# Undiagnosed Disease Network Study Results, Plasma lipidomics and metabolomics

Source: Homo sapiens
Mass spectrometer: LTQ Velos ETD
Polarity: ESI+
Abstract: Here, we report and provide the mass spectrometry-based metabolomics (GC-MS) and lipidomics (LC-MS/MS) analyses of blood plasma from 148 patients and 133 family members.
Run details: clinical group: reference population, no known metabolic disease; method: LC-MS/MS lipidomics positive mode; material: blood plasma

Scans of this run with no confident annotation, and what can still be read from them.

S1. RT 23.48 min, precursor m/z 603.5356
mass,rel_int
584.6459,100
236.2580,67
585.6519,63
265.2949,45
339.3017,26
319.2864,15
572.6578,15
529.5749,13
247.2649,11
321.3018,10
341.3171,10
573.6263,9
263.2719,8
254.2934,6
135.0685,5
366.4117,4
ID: Best ion formula, uncertain: C39H71O4+. Some main peaks are unassigned, so the spectrum may be mixed.

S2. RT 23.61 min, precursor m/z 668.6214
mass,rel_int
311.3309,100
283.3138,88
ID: Best ion formula, uncertain: C41H82NO5+.
Assigned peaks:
  311.3309 C21H43O+

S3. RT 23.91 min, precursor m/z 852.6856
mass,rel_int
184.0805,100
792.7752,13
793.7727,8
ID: Best ion formula, uncertain: C50H95NO7P+. A better scan would help confirm this.

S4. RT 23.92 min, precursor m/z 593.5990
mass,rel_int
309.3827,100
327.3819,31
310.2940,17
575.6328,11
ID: Ion formula C38H77N2O2+; adduct and structure open. A better scan would help confirm this. Some main peaks are unassigned, so the spectrum may be mixed.

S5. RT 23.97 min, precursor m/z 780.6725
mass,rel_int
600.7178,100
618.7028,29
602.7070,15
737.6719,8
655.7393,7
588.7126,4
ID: Ion formula C47H90NO7+; adduct and structure open. A better scan would help confirm this. Some main peaks are unassigned, so the spectrum may be mixed.

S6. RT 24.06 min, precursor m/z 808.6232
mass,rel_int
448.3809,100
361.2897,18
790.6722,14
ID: Ion formula C47H87NO7P+; adduct and structure open. Likely class: Glycerophospholipids. A better scan would help confirm this. Estimated probability 0.97.
Assigned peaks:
  448.3809 C28H50NO3+
  361.2897 C27H37+

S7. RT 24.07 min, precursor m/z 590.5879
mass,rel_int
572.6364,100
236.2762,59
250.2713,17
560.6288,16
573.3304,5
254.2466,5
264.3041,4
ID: Ion formula C39H76NO2+; adduct and structure open. A better scan would help confirm this. Some main peaks are unassigned, so the spectrum may be mixed.

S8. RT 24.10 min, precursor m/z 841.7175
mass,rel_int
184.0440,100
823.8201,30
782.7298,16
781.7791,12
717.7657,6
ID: Likely the lipid SM 44:2;O2 (C49H97N2O6P, [M+H]+). A better scan would help confirm this. Estimated probability 0.76.
